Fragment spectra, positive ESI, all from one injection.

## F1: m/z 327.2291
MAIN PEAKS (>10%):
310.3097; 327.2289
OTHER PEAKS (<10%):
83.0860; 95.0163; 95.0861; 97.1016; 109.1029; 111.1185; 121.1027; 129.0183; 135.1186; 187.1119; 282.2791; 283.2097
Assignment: By mass alone: 97.1016 C7H13+, 95.0861 C7H11+, 83.0860 C6H11+. No confident formula. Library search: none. RT 5.6 min.

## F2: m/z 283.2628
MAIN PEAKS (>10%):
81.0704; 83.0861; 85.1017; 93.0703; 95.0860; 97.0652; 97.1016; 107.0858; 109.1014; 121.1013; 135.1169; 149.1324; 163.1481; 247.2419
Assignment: Ion C18H35O2+, likely [M+H]+ of C18H34O2; structure open. Likely class: Fatty Acyls. Confidence 0.87. RT 5.6 min.
Peak assignments: 81.0704: C6H9+; 83.0861: C6H11+; 85.1017: C6H13+; 93.0703: C7H9+; 95.0860: C7H11+; 97.0652: C6H9O+; 97.1016: C7H13+; 107.0858: C8H11+; 109.1014: C8H13+; 121.1013: C9H13+; 135.1169: C10H15+; 149.1324: C11H17+

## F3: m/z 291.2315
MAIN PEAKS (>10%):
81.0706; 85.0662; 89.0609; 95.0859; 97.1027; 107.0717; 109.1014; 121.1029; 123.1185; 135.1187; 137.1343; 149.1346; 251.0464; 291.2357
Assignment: By mass alone: 109.1014 C8H13+, 95.0859 C7H11+, 81.0706 C6H9+. No confident formula. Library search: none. RT 5.6 min.

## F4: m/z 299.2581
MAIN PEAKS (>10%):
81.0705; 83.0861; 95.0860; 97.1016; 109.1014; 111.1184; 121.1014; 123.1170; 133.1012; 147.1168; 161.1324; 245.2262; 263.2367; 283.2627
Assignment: Ion C18H35O3+, likely [M+H]+ of C18H34O3; structure open. Confidence 0.80. RT 5.6 min.
Peak assignments: 81.0705: C6H9+; 83.0861: C6H11+; 95.0860: C7H11+; 97.1016: C7H13+; 109.1014: C8H13+; 121.1014: C9H13+; 123.1170: C9H15+; 133.1012: C10H13+; 147.1168: C11H15+; 161.1324: C12H17+
Possible structures for C18H34O3 [M+H]+ (probability): FA 18:1+1O, CCCCCCCCC1OC1CCCCCCCC(=O)O: 31%; 10-Oxooctadecanoic acid, CCCCCCCCC(=O)CCCCCCCCC(=O)O: 5%; 12-Oxooctadecanoic acid, CCCCCCC(=O)CCCCCCCCCCC(=O)O: 4%; something else: 60%

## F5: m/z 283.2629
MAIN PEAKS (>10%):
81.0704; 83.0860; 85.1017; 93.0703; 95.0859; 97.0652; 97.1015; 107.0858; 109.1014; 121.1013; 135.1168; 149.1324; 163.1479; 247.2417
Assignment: Ion C18H35O2+, likely [M+H]+ of C18H34O2; structure open. Likely class: Fatty Acyls. Confidence 0.87. RT 5.7 min.
Peak assignments: 81.0704: C6H9+; 83.0860: C6H11+; 85.1017: C6H13+; 93.0703: C7H9+; 95.0859: C7H11+; 97.0652: C6H9O+; 97.1015: C7H13+; 107.0858: C8H11+; 109.1014: C8H13+; 121.1013: C9H13+; 135.1168: C10H15+; 149.1324: C11H17+

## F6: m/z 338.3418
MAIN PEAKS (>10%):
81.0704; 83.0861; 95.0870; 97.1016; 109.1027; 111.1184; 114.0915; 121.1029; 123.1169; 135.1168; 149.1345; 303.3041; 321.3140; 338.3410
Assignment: By mass alone: 123.1169 C9H15+, 114.0915 C6H12NO+, 97.1016 C7H13+, 83.0861 C6H11+, 81.0704 C6H9+. No confident formula. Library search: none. RT 5.7 min.

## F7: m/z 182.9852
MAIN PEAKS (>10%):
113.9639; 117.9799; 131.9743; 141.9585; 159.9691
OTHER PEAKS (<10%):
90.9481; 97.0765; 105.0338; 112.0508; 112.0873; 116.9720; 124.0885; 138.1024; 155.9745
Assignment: Reads as inorganic or metal-containing ion. Confidence 0.80. RT 5.7 min.

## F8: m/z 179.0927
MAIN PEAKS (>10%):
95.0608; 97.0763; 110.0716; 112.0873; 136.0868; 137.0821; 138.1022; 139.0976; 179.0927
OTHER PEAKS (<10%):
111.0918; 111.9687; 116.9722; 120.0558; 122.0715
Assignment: Ion C8H11N4O+, likely [M+H]+ of C8H10N4O; structure open. Confidence 0.83. RT 5.7 min.
Peak assignments: 95.0608: C5H7N2+ (C3H4N2O lost); 97.0763: C5H9N2+ (C3H2N2O lost); 110.0716: C5H8N3+ (C3H3NO lost); 111.0918: C6H11N2+ (C2N2O lost); 112.0873: C5H10N3+ (C3HNO lost); 120.0558: C6H6N3+ (C2H5NO lost); 122.0715: C6H8N3+ (C2H3NO lost); 136.0868: C7H10N3+ (HNCO lost); 137.0821: C6H9N4+ (C2H2O lost); 179.0927: C8H11N4O+ (precursor)

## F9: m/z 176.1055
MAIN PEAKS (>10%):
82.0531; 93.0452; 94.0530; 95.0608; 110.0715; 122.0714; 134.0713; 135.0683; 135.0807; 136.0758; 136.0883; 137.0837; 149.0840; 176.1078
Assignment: By mass alone: 136.0758 C8H10NO+, 135.0807 C9H11O+, 122.0714 C6H8N3+, 110.0715 C5H8N3+. Commonly read as 136.0758 (tyrosine immonium), 110.0715 (histidine immonium), though other structures fit. No confident formula. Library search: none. RT 5.8 min.

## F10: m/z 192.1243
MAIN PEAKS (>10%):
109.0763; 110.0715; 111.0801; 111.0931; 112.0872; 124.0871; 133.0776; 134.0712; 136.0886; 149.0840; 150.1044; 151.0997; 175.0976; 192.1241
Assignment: The ion is C9H14N5+. A better scan would help confirm this. Confidence 0.98. RT 5.8 min.
Peak assignments: 109.0763: C6H9N2+ (C3H5N3 lost); 110.0715: C5H8N3+ (C4H6N2 lost); 112.0872: C5H10N3+ (C4H4N2 lost); 124.0871: C6H10N3+ (C3H4N2 lost); 134.0712: C7H8N3+ (C2H6N2 lost); 175.0976: C9H11N4+ (NH3 lost); 192.1241: C9H14N5+ (precursor)

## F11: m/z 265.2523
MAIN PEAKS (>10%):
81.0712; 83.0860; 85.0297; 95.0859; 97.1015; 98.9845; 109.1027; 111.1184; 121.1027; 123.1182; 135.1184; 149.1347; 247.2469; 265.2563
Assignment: The ion is C18H33O+. A better scan would help confirm this. RT 5.8 min.

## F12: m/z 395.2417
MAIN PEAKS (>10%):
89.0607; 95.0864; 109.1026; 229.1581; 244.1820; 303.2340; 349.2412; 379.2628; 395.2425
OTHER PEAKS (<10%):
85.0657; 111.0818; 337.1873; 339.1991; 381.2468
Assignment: Ion formula probably C20H36NaO6+. A better scan would help confirm this. RT 5.8 min.

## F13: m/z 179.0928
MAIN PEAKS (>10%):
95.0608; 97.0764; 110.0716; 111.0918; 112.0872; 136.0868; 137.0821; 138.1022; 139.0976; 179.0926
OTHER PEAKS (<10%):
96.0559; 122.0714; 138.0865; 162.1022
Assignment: Ion C8H11N4O+, likely [M+H]+ of C8H10N4O; structure open. Confidence 0.83. RT 5.8 min.
Peak assignments: 95.0608: C5H7N2+ (C3H4N2O lost); 96.0559: C4H6N3+ (C4H5NO lost); 97.0764: C5H9N2+ (C3H2N2O lost); 110.0716: C5H8N3+ (C3H3NO lost); 111.0918: C6H11N2+ (C2N2O lost); 112.0872: C5H10N3+ (C3HNO lost); 122.0714: C6H8N3+ (C2H3NO lost); 136.0868: C7H10N3+ (HNCO lost); 137.0821: C6H9N4+ (C2H2O lost); 179.0926: C8H11N4O+ (precursor)

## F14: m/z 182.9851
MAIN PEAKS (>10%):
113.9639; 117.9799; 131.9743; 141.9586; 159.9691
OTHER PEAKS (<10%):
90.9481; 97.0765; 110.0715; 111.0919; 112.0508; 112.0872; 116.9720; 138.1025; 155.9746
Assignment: Reads as inorganic or metal-containing ion. Confidence 0.80. RT 5.9 min.

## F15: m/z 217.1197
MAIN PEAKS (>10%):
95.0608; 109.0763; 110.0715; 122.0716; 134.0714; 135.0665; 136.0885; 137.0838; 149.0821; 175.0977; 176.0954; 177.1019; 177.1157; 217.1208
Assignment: Ion formula probably C10H13N6+. A better scan would help confirm this. RT 5.9 min.

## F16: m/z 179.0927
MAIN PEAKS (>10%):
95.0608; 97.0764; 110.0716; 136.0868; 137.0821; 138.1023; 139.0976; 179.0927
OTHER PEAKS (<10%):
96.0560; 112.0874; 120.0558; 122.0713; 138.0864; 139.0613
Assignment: Ion C8H11N4O+, likely [M+H]+ of C8H10N4O; structure open. Confidence 0.83. RT 5.9 min.
Peak assignments: 95.0608: C5H7N2+ (C3H4N2O lost); 96.0560: C4H6N3+ (C4H5NO lost); 97.0764: C5H9N2+ (C3H2N2O lost); 110.0716: C5H8N3+ (C3H3NO lost); 112.0874: C5H10N3+ (C3HNO lost); 120.0558: C6H6N3+ (C2H5NO lost); 122.0713: C6H8N3+ (C2H3NO lost); 136.0868: C7H10N3+ (HNCO lost); 137.0821: C6H9N4+ (C2H2O lost); 139.0613: C5H7N4O+ (C3H4 lost); 179.0927: C8H11N4O+ (precursor)

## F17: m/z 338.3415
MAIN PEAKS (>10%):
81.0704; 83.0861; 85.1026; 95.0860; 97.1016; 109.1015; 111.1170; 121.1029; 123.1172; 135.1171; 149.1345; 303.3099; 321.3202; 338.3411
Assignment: Ion C22H44NO+, likely [M+H]+ of C22H43NO; structure open. Likely class: Fatty Acyls. Confidence 0.94. RT 5.9 min.
Peak assignments: 81.0704: C6H9+; 83.0861: C6H11+; 95.0860: C7H11+; 97.1016: C7H13+; 109.1015: C8H13+; 111.1170: C8H15+; 123.1172: C9H15+; 135.1171: C10H15+; 338.3411: C22H44NO+ (precursor)

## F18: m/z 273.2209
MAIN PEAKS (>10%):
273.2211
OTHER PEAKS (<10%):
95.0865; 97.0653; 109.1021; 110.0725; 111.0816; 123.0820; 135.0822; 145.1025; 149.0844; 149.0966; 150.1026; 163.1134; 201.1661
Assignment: The ion is C19H29O+. A better scan would help confirm this. RT 5.9 min.

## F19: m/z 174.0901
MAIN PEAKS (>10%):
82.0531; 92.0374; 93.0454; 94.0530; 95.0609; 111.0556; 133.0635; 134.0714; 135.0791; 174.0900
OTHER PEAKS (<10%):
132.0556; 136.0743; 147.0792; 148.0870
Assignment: By mass alone: 134.0714 C7H8N3+, 95.0609 C5H7N2+. No confident formula. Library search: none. RT 6.0 min.

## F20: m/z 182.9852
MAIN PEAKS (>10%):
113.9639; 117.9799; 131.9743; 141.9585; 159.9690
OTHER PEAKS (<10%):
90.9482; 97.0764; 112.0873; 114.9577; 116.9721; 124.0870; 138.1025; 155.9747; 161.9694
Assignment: Reads as inorganic or metal-containing ion. Confidence 0.80. RT 6.0 min.

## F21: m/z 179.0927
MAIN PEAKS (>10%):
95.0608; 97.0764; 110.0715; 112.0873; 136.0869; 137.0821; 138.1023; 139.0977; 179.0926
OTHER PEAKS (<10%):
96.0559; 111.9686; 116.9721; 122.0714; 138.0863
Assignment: Ion C8H11N4O+, likely [M+H]+ of C8H10N4O; structure open. Confidence 0.83. RT 6.0 min.
Peak assignments: 95.0608: C5H7N2+ (C3H4N2O lost); 96.0559: C4H6N3+ (C4H5NO lost); 97.0764: C5H9N2+ (C3H2N2O lost); 110.0715: C5H8N3+ (C3H3NO lost); 112.0873: C5H10N3+ (C3HNO lost); 122.0714: C6H8N3+ (C2H3NO lost); 136.0869: C7H10N3+ (HNCO lost); 137.0821: C6H9N4+ (C2H2O lost); 179.0926: C8H11N4O+ (precursor)

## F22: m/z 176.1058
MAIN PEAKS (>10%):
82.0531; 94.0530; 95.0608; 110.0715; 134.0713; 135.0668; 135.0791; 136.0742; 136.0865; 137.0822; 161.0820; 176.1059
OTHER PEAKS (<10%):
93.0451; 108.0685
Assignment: By mass alone: 135.0668 C6H7N4+, 110.0715 C5H8N3+. Commonly read as 110.0715 (histidine immonium), though other structures fit. No confident formula. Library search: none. RT 6.1 min.

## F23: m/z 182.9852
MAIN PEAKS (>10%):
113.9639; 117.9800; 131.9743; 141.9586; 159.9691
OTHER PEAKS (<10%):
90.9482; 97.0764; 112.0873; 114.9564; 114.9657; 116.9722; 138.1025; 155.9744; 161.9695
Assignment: Reads as inorganic or metal-containing ion. Confidence 0.80. RT 6.1 min.

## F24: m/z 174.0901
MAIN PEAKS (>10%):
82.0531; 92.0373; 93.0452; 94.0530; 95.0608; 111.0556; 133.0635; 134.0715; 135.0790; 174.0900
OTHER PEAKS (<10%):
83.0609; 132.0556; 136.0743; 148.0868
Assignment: By mass alone: 134.0715 C7H8N3+. No confident formula. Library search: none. RT 6.1 min.

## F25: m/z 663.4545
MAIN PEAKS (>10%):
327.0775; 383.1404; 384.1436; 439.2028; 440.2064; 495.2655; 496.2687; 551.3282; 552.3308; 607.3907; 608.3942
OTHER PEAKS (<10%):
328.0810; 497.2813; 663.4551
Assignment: The ion is C42H64O4P+. RT 6.1 min.

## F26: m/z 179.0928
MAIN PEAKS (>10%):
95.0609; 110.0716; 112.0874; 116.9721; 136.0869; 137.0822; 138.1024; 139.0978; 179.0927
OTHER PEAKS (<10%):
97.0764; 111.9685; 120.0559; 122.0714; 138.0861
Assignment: Ion C8H11N4O+, likely [M+H]+ of C8H10N4O; structure open. Confidence 0.83. RT 6.1 min.
Peak assignments: 95.0609: C5H7N2+ (C3H4N2O lost); 97.0764: C5H9N2+ (C3H2N2O lost); 110.0716: C5H8N3+ (C3H3NO lost); 112.0874: C5H10N3+ (C3HNO lost); 120.0559: C6H6N3+ (C2H5NO lost); 122.0714: C6H8N3+ (C2H3NO lost); 136.0869: C7H10N3+ (HNCO lost); 137.0822: C6H9N4+ (C2H2O lost); 179.0927: C8H11N4O+ (precursor)

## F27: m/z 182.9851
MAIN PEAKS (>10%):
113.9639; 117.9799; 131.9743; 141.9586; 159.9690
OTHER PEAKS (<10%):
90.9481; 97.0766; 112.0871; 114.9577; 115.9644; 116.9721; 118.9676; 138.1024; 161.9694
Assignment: Reads as inorganic or metal-containing ion. Confidence 0.80. RT 6.2 min.

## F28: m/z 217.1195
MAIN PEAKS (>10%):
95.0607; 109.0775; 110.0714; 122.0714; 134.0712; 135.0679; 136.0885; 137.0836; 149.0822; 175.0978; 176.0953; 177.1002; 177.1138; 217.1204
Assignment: Ion formula probably C10H13N6+. A better scan would help confirm this. Confidence 0.72. RT 6.2 min.
Peak assignments: 95.0607: C5H7N2+; 110.0714: C5H8N3+; 122.0714: C6H8N3+ (C4H5N3 lost); 134.0712: C7H8N3+ (C3H5N3 lost); 135.0679: C6H7N4+ (C4H6N2 lost); 137.0836: C6H9N4+ (C4H4N2 lost); 149.0822: C7H9N4+ (C3H4N2 lost); 175.0978: C9H11N4+ (CH2N2 lost); 217.1204: C10H13N6+ (precursor)

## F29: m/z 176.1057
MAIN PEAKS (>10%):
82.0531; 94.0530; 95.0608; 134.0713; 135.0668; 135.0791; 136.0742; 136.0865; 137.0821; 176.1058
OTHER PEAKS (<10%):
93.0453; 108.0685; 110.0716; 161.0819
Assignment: By mass alone: 161.0819 C7H13O4+, 135.0668 C6H7N4+, 134.0713 C7H8N3+, 110.0716 C5H8N3+. No confident formula. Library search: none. RT 6.2 min.

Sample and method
Listed for the study as a whole: Homo sapiens, environmental samples
Mass spectrometer: Orbitrap (Q-Exactive)
Study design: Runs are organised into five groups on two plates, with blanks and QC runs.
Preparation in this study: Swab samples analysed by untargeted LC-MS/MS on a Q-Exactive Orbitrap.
Material: swab
